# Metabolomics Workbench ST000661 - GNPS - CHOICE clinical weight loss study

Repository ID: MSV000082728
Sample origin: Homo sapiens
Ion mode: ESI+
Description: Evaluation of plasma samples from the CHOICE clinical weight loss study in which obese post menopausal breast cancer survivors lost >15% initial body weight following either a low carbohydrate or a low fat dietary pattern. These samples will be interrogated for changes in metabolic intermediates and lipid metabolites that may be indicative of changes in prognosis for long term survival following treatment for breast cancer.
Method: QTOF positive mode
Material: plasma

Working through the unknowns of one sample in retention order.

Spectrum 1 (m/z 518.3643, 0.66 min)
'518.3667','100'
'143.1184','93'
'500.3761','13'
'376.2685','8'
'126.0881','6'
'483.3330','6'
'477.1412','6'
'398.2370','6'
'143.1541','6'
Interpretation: Fragments with one fitting formula: 143.1541 C8H19N2+, 143.1184 C7H15N2O+.

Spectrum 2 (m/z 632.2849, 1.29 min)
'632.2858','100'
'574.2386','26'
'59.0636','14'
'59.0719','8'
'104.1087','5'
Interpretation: Ion formula probably C35H39N5NaO5+.

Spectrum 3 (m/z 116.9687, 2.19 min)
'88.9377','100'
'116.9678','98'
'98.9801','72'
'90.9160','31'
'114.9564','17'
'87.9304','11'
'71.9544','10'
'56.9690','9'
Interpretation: Reads as inorganic or metal-containing ion. (p = 0.80)

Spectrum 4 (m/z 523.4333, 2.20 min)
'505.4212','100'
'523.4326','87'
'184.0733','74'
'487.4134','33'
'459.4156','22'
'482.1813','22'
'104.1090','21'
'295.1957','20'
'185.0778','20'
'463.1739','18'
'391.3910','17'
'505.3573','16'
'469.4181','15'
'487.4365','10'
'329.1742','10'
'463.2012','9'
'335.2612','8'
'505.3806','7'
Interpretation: Neutral losses: 2 H2O to 487.4134, C5H8O4 to 391.3910.

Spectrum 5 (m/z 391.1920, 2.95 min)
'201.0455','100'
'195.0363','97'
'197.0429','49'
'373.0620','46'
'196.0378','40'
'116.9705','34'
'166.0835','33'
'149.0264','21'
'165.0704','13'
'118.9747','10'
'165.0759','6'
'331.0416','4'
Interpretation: [M+H]+ of C25H27ClN2; best candidate, uncertain: Meclizine, Cc1cccc(CN2CCN(C(c3ccccc3)c3ccc(Cl)cc3)CC2)c1. Some main peaks are unassigned, so the spectrum may be mixed.

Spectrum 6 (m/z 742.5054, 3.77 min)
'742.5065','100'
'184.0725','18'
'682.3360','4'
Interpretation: Ion formula probably C40H73NO9P+. A better scan would help confirm this. (p = 0.71)

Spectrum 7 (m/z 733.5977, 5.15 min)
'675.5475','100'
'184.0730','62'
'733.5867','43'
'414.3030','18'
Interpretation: Formula candidates: C44H82N2O4P+, score 0.09.

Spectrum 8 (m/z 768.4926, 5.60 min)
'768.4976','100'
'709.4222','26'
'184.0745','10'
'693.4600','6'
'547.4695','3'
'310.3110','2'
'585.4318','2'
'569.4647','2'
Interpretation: Neutral losses: C3H9N to 709.4222, C2H5NO2 to 693.4600.
